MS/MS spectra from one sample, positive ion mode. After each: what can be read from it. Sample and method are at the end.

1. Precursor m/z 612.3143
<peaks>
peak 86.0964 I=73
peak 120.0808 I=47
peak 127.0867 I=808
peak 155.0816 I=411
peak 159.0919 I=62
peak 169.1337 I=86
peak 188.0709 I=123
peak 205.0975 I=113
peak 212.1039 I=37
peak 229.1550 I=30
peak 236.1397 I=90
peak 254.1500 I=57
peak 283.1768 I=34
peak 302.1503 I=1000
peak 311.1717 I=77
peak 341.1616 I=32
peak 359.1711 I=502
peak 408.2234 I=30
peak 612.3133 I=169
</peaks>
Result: Low-mass fragments fit 169.1337 C9H17N2O+, 159.0919 C10H11N2+, 155.0816 C7H11N2O2+, 127.0867 C6H11N2O+, 86.0964 C5H12N+. Tentative formulas, best first: C29H46N3O11+ (score 0.21, explains 97%); C30H42N7O7+ (score 0.08, explains 100%). It comes off at 271 s.

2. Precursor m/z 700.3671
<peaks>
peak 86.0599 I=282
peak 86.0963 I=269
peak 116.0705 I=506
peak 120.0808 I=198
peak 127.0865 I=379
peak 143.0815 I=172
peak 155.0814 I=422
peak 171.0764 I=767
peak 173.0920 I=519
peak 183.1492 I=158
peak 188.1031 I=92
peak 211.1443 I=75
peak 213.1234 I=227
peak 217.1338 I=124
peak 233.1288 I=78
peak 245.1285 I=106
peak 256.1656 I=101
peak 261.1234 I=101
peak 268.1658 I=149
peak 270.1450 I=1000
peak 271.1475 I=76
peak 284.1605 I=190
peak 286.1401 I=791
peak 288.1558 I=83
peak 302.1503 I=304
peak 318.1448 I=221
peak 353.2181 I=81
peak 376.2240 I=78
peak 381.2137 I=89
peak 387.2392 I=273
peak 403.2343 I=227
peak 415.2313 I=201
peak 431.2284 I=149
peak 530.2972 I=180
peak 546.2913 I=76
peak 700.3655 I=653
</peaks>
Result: Low-mass fragments fit 173.0920 C7H13N2O3+, 171.0764 C7H11N2O3+, 155.0814 C7H11N2O2+, 143.0815 C6H11N2O2+, 127.0865 C6H11N2O+, 120.0808 C8H10N+, 116.0705 C5H10NO2+, 86.0963 C5H12N+, 86.0599 C4H8NO+. Tentative formulas, best first: C40H48F2N5O4+ (score 0.35, explains 100%). It comes off at 273 s.

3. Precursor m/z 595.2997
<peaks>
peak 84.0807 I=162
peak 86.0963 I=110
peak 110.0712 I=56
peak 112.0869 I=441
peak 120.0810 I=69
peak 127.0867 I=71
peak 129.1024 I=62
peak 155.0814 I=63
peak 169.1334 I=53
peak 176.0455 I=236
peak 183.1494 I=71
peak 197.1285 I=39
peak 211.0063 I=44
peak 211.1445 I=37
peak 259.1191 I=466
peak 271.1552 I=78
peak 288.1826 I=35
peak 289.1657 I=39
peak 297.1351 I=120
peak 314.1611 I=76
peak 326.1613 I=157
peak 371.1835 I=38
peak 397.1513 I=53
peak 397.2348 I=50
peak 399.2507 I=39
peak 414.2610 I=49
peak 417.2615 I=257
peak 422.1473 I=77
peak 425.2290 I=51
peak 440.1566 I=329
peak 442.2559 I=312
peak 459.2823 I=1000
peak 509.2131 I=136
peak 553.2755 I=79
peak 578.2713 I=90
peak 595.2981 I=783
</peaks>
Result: Low-mass fragments fit 169.1334 C9H17N2O+, 155.0814 C7H11N2O2+, 129.1024 C6H13N2O+, 127.0867 C6H11N2O+, 120.0810 C8H10N+, 112.0869 C5H10N3+, 110.0712 C5H8N3+, 86.0963 C5H12N+, 84.0807 C5H10N+. Tentative formulas, best first: C28H43N4O10+ (score 0.19, explains 97%); C29H47N4O5S2+ (score 0.17, explains 100%). It comes off at 276 s.

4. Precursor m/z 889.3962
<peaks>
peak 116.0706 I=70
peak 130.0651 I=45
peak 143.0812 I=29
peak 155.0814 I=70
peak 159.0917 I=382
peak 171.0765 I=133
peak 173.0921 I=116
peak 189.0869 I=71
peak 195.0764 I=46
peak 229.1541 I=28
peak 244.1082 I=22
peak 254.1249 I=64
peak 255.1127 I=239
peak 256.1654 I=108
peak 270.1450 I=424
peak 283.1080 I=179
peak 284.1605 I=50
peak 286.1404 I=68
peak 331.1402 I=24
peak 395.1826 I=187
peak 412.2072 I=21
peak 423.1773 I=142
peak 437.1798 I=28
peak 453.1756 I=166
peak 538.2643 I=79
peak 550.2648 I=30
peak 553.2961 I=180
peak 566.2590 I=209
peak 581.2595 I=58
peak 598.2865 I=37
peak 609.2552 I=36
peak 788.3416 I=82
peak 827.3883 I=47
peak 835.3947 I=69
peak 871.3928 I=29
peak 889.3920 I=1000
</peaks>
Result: Low-mass fragments fit 173.0921 C7H13N2O3+, 171.0765 C7H11N2O3+, 159.0917 C10H11N2+, 155.0814 C7H11N2O2+, 143.0812 C6H11N2O2+, 130.0651 C9H8N+, 116.0706 C5H10NO2+. It comes off at 276 s.

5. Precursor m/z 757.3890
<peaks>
peak 86.0600 I=80 [C4H8NO+]
peak 86.0963 I=48 [C5H12N+]
peak 116.0705 I=272 [C5H10NO2+]
peak 120.0807 I=45 [C8H10N+]
peak 127.0865 I=73 [C6H11N2O+]
peak 143.0815 I=98 [C6H11N2O2+]
peak 155.0814 I=281 [C7H11N2O2+]
peak 169.1336 I=40 [C9H17N2O+]
peak 171.0765 I=332 [C7H11N2O3+]
peak 172.1082 I=93 [C7H14N3O2+]
peak 173.0921 I=368 [C7H13N2O3+]
peak 177.1023 I=59 [C10H13N2O+]
peak 188.1031 I=133 [C7H14N3O3+]
peak 240.1709 I=45 [C12H22N3O2+]
peak 245.1649 I=53 [C15H21N2O+]
peak 254.1501 I=45 [C12H20N3O3+]
peak 256.1655 I=63 [C12H22N3O3+]
peak 263.1391 I=39
peak 268.1660 I=80 [C13H22N3O3+]
peak 270.1450 I=1000 [C12H20N3O4+]
peak 284.1610 I=89
peak 286.1401 I=678
peak 302.1713 I=79
peak 341.1815 I=42
peak 353.2181 I=36
peak 359.1714 I=44
peak 375.1666 I=47
peak 410.2400 I=47
peak 433.2084 I=46
peak 438.2345 I=59
peak 444.2601 I=104
peak 460.2549 I=142
peak 472.2543 I=152
peak 488.2493 I=162
peak 553.2979 I=334 [C25H41N6O8+]
peak 757.3884 I=125 [C36H53N8O10+ (precursor)]
</peaks>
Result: Tentative composition C36H53N8O10+. It comes off at 277 s.

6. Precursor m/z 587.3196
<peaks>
peak 84.0807 I=50 [C5H10N+]
peak 86.0600 I=48 [C4H8NO+]
peak 86.0964 I=153 [C5H12N+]
peak 120.0808 I=362 [C8H10N+]
peak 127.0866 I=1000 [C6H11N2O+]
peak 129.1021 I=32
peak 143.1179 I=39
peak 144.0809 I=39
peak 155.0815 I=679 [C7H11N2O2+]
peak 159.0918 I=35
peak 171.0761 I=33
peak 171.0921 I=34
peak 173.0922 I=49 [C7H13N2O3+]
peak 181.0974 I=93 [C9H13N2O2+]
peak 183.1493 I=616 [C10H19N2O+]
peak 211.1443 I=99 [C11H19N2O2+]
peak 217.1339 I=330 [C13H17N2O+]
peak 223.1079 I=254 [C11H15N2O3+]
peak 229.1551 I=48 [C11H21N2O3+]
peak 245.1287 I=182 [C14H17N2O2+]
peak 252.1352 I=34
peak 263.1393 I=749 [C14H19N2O3+]
peak 268.1660 I=185 [C13H22N3O3+]
peak 274.1554 I=107 [C15H20N3O2+]
peak 286.1767 I=85 [C13H24N3O4+]
peak 302.1505 I=372 [C16H20N3O3+]
peak 320.1608 I=800 [C16H22N3O4+]
peak 359.1714 I=59 [C18H23N4O4+]
peak 377.1825 I=586 [C18H25N4O5+]
peak 387.2393 I=58
peak 397.2237 I=41
peak 417.2141 I=659 [C21H29N4O5+]
peak 484.2927 I=40 [C26H38N5O4+]
peak 500.2498 I=64 [C25H34N5O6+ loss of C4H9NO]
peak 512.2857 I=35
peak 587.3178 I=307 [C29H43N6O7+ (precursor)]
</peaks>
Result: Ion C29H43N6O7+, likely [M+H]+ of C29H42N6O7; structure open. It comes off at 278 s.

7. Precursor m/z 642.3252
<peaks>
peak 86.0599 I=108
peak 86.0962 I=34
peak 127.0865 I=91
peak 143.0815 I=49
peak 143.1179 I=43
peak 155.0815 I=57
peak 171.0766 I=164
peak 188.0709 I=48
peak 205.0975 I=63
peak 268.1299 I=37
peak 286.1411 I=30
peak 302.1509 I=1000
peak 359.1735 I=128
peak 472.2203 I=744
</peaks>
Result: Low-mass fragments fit 171.0766 C7H11N2O3+, 155.0815 C7H11N2O2+, 127.0865 C6H11N2O+, 86.0599 C4H8NO+. It comes off at 279 s.

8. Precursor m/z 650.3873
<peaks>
peak 86.0963 I=44 [C5H12N+]
peak 127.0866 I=353 [C6H11N2O+]
peak 155.0815 I=252 [C7H11N2O2+]
peak 169.1337 I=196 [C9H17N2O+]
peak 183.1495 I=119 [C10H19N2O+]
peak 229.1554 I=1000 [C11H21N2O3+]
peak 240.1711 I=42 [C12H22N3O2+]
peak 266.1144 I=135
peak 268.1667 I=40
peak 286.1774 I=535
peak 337.1880 I=532 [C16H25N4O4+]
peak 337.2242 I=51 [C17H29N4O3+]
peak 365.1830 I=163 [C17H25N4O5+]
peak 394.2097 I=64 [C18H28N5O5+]
peak 422.2058 I=317 [C21H30N2O7+•]
peak 482.2990 I=56
peak 519.2590 I=31
peak 650.3844 I=71 [C31H52N7O8+ (precursor)]
</peaks>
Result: Ion C31H52N7O8+, likely [M+H]+ of C31H51N7O8; structure open. Likely class: Polypeptides. This scan alone may not settle the call. It comes off at 281 s.

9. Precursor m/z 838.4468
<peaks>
peak 120.0807 I=94 [C8H10N+]
peak 127.0865 I=85 [C6H11N2O+]
peak 143.0815 I=61 [C6H11N2O2+]
peak 155.0814 I=333 [C7H11N2O2+]
peak 166.0864 I=65 [C9H12NO2+]
peak 171.0765 I=314 [C7H11N2O3+]
peak 183.1492 I=516 [C10H19N2O+]
peak 188.1032 I=148 [C7H14N3O3+]
peak 217.1338 I=185 [C13H17N2O+]
peak 230.1139 I=541 [C9H16N3O4+]
peak 240.1709 I=106 [C12H22N3O2+]
peak 242.1138 I=497 [C10H16N3O4+]
peak 245.1290 I=141 [C14H17N2O2+]
peak 252.1347 I=246 [C12H18N3O3+]
peak 259.1410 I=92
peak 299.1361 I=81
peak 313.1877 I=233
peak 337.2239 I=1000 [C17H29N4O3+]
peak 341.1823 I=223
peak 365.2189 I=701
peak 370.2096 I=59
peak 398.2046 I=89
peak 399.2032 I=65
peak 418.2109 I=97 [C21H24N9O+]
peak 446.2046 I=120
peak 469.2412 I=75 [C20H33N6O7+]
peak 484.2912 I=72
peak 517.2769 I=94
peak 545.2725 I=173
peak 577.2990 I=148
peak 581.3452 I=99
peak 594.3241 I=768
peak 609.3409 I=189
peak 634.3200 I=380 [C29H44N7O9+]
peak 673.3300 I=143 [C31H45N8O9+]
peak 691.3392 I=183 [C31H47N8O10+]
</peaks>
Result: Ion C41H60N9O10+, likely [M+H]+ of C41H59N9O10; structure open. Likely class: Peptidomimetics. It comes off at 281 s.
Possible structures for C41H59N9O10 [M+H]+ (probability): CCC(C)C(NC(=O)C1CCCN1C(=O)CNC(=O)C1CCCN1C(=O)C(Cc1ccccc1)NC(=O)C1CCCN1)C(=O)N1CCCC1C(=O)NC(CC(N)=O)C(=O)O: 0.25; CC(C)CC(NC(=O)C1CCCN1C(=O)CNC(=O)C1CCCN1C(=O)C(Cc1ccccc1)NC(=O)C1CCCN1)C(=O)N1CCCC1C(=O)NC(CC(N)=O)C(=O)O (in silico): 0.04; other: 0.71

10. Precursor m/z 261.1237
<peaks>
peak 68.0499 I=207 [C4H6N+]
peak 70.0655 I=53 [C4H8N+]
peak 86.0606 I=346 [C4H8NO+]
peak 114.0558 I=154 [C5H8NO2+]
peak 120.0817 I=1000 [C8H10N+]
peak 170.0702 I=45
peak 261.1263 I=43 [C14H17N2O3+ (precursor)]
</peaks>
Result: [M+H]+ of C14H16N2O3; best candidate, uncertain: cyclo(Phe-4-Hyp), O=C1C(Cc2ccccc2)N=C(O)C2CC(O)CN12. Likely class: Carboxylic acids and derivatives. It comes off at 283 s.
Possible structures for C14H16N2O3 [M+H]+ (probability): cyclo(Phe-4-Hyp), O=C1C(Cc2ccccc2)N=C(O)C2CC(O)CN12: 0.57; cyclo(-L-Phe-D-6-Hyp), O=C1C(Cc2ccccc2)N=C(O)C2(O)CCCN12: 0.10; other: 0.33

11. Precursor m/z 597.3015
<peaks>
peak 86.0597 I=56 [C4H8NO+]
peak 86.0962 I=64 [C5H12N+]
peak 127.0862 I=34
peak 155.0814 I=30
peak 169.1333 I=44 [C9H17N2O+]
peak 171.0762 I=39
peak 183.1487 I=41 [C10H19N2O+]
peak 189.0870 I=40
peak 197.1282 I=62 [C10H17N2O2+]
peak 229.1545 I=67 [C11H21N2O3+]
peak 250.1524 I=41 [C11H21N3NaO2+]
peak 288.1557 I=89 [C12H22N3O5+]
peak 296.1390 I=47 [C17H18N3O2+]
peak 307.1743 I=34
peak 310.2123 I=37
peak 353.1793 I=191
peak 450.2324 I=1000 [C19H33N5NaO6+]
peak 465.1956 I=32
peak 466.1981 I=108 [C25H28N3O6+]
peak 579.2826 I=146
peak 597.2998 I=741 [C28H42N6NaO7+ (precursor)]
</peaks>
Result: Ion C28H42N6NaO7+, likely [M+Na]+ of C28H42N6O7; structure open. It comes off at 285 s.

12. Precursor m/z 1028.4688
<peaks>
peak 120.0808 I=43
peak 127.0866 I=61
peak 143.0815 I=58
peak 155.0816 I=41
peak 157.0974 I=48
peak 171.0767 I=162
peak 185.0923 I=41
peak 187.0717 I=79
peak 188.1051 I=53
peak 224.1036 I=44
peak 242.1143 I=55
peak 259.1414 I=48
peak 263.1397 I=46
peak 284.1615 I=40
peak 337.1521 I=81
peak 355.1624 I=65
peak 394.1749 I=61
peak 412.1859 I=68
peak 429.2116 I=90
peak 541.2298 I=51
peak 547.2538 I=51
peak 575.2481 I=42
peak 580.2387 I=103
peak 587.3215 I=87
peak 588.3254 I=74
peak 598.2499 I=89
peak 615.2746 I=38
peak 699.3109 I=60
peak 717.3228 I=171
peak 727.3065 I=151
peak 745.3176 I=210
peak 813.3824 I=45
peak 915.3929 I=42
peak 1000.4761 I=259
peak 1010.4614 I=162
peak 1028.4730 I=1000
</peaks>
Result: Low-mass fragments fit 171.0767 C7H11N2O3+, 157.0974 C7H13N2O2+, 155.0816 C7H11N2O2+, 143.0815 C6H11N2O2+, 127.0866 C6H11N2O+, 120.0808 C8H10N+. It comes off at 289 s.

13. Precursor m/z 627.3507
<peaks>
peak 84.0807 I=40 [C5H10N+]
peak 86.0964 I=103 [C5H12N+]
peak 120.0808 I=67 [C8H10N+]
peak 127.0865 I=248 [C6H11N2O+]
peak 128.0899 I=64
peak 155.0814 I=299 [C7H11N2O2+]
peak 156.0849 I=118
peak 169.1338 I=43 [C9H17N2O+]
peak 183.1493 I=55 [C10H19N2O+]
peak 184.1520 I=31
peak 217.1337 I=211 [C13H17N2O+]
peak 218.1368 I=176
peak 219.1398 I=79
peak 229.1549 I=1000 [C11H21N2O3+]
peak 230.1581 I=800
peak 231.1604 I=349
peak 245.1287 I=105 [C14H17N2O2+]
peak 246.1317 I=111
peak 247.1343 I=52
peak 252.1341 I=34
peak 270.1455 I=52 [C12H20N3O4+]
peak 271.1487 I=41 [C21H19+]
peak 286.1765 I=261 [C13H24N3O4+]
peak 287.1797 I=314 [C22H23+]
peak 288.1820 I=150
peak 337.2254 I=34
peak 338.2263 I=64
peak 339.2284 I=33
peak 366.2218 I=32
peak 367.2246 I=32
peak 383.2292 I=482 [C18H31N4O5+]
peak 384.2322 I=971 [C27H30NO+]
peak 385.2345 I=917
peak 400.2066 I=40
peak 401.2120 I=55 [C27H29O3+]
peak 532.3005 I=72
</peaks>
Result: [M+H]+ of C32H46N6O7; a weak lead is Isoleucine, L-prolyl-phenylalanyl-prolylglycyl-prolyl-, CCC(C)C(NC(=O)C1CCCN1C(=O)CNC(=O)C1CCCN1C(=O)C(Cc1ccccc1)NC(=O)C1CCCN1)C(=O)O or something close to it. Likely class: Polypeptides. It comes off at 289 s.
Possible structures for C32H46N6O7 [M+H]+ (probability): Isoleucine, L-prolyl-phenylalanyl-prolylglycyl-prolyl-, CCC(C)C(NC(=O)C1CCCN1C(=O)CNC(=O)C1CCCN1C(=O)C(Cc1ccccc1)NC(=O)C1CCCN1)C(=O)O: 0.63; other: 0.37

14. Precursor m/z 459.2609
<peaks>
peak 69.0699 I=31
peak 70.0652 I=1000 [C4H8N+]
peak 72.0808 I=66 [C4H10N+]
peak 74.0601 I=30
peak 84.0808 I=48 [C5H10N+]
peak 86.0964 I=420 [C5H12N+]
peak 98.0965 I=96 [C6H12N+]
peak 112.1121 I=67 [C7H14N+]
peak 116.0705 I=39
peak 120.0808 I=183 [C8H10N+]
peak 141.1387 I=44 [C8H17N2+]
peak 153.1023 I=629 [C8H13N2O+]
peak 169.1337 I=396 [C9H17N2O+]
peak 177.1024 I=31
peak 181.0973 I=105 [C9H13N2O2+]
peak 187.1443 I=193 [C9H19N2O2+]
peak 192.1022 I=46 [C11H14NO2+]
peak 195.1130 I=136 [C10H15N2O2+]
peak 197.1286 I=498 [C10H17N2O2+]
peak 199.1807 I=53 [C11H23N2O+]
peak 215.1394 I=70 [C10H19N2O3+]
peak 217.1341 I=47 [C13H17N2O+]
peak 245.1864 I=62 [C12H25N2O3+]
peak 263.1393 I=982 [C14H19N2O3+]
peak 346.1765 I=246 [C18H24N3O4+]
</peaks>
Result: Tentative composition C24H35N4O5+. It comes off at 290 s.

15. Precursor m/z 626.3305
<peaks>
peak 86.0601 I=74 [C4H8NO+]
peak 86.0965 I=382 [C5H12N+]
peak 127.0867 I=954 [C6H11N2O+]
peak 129.1025 I=44 [C6H13N2O+]
peak 143.0818 I=56 [C6H11N2O2+]
peak 143.1181 I=99 [C7H15N2O+]
peak 155.0817 I=590 [C7H11N2O2+]
peak 159.0919 I=67 [C10H11N2+]
peak 171.0768 I=212 [C7H11N2O3+]
peak 171.1131 I=50 [C8H15N2O2+]
peak 183.1497 I=212 [C10H19N2O+]
peak 188.0711 I=114 [C11H10NO2+]
peak 188.1031 I=53 [C7H14N3O3+]
peak 205.0977 I=100 [C11H13N2O2+]
peak 211.1447 I=96 [C11H19N2O2+]
peak 212.1037 I=45 [C9H14N3O3+]
peak 229.1553 I=278 [C11H21N2O3+]
peak 230.0778 I=61
peak 240.1713 I=47 [C12H22N3O2+]
peak 242.1506 I=73 [C11H20N3O3+]
peak 250.1555 I=120 [C13H20N3O2+]
peak 256.1667 I=83
peak 268.1662 I=115 [C13H22N3O3+]
peak 284.1614 I=72
peak 286.1770 I=126
peak 302.1508 I=1000 [C16H20N3O3+]
peak 315.1671 I=45 [C13H23N4O5+]
peak 325.1879 I=92 [C15H25N4O4+]
peak 342.2392 I=133
peak 343.1621 I=44 [C14H23N4O6+]
peak 359.1716 I=504 [C18H23N4O4+]
peak 383.2302 I=106 [C18H31N4O5+]
peak 399.2616 I=59
peak 411.2255 I=44
peak 598.3199 I=60
peak 626.3255 I=196 [C31H44N7O7+ (precursor)]
</peaks>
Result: Ion C31H44N7O7+, likely [M+H]+ of C31H43N7O7; structure open. It comes off at 291 s.
Possible structures for C31H43N7O7 [M+H]+ (probability): CC(C)CC(NC(=O)C1CCCN1C(=O)CN)C(=O)NCC(=O)N1CCCC1C(=O)NC(Cc1c[nH]c2ccccc12)C(=O)O (in silico): 0.10; CCC(C)C(NC(=O)C1CCCN1C(=O)CN)C(=O)NCC(=O)N1CCCC1C(=O)NC(Cc1c[nH]c2ccccc12)C(=O)O (in silico): 0.05; other: 0.85

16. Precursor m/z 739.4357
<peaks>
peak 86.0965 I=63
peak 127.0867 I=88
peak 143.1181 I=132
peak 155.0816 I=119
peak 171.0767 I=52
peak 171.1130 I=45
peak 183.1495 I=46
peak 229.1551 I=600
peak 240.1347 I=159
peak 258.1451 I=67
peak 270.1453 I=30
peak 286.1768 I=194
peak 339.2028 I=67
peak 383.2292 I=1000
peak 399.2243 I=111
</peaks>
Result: Low-mass fragments fit 171.0767 C7H11N2O3+, 155.0816 C7H11N2O2+, 143.1181 C7H15N2O+, 127.0867 C6H11N2O+, 86.0965 C5H12N+. It comes off at 292 s.

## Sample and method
Sample origin: Burkholderia
Instrument: Orbitrap ID-X
Preparation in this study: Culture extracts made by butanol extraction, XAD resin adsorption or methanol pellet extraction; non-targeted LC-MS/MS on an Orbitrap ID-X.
Extract: butanol
Medium: 2S4G
Method: Orbitrap ID-X LC-MS/MS
Project: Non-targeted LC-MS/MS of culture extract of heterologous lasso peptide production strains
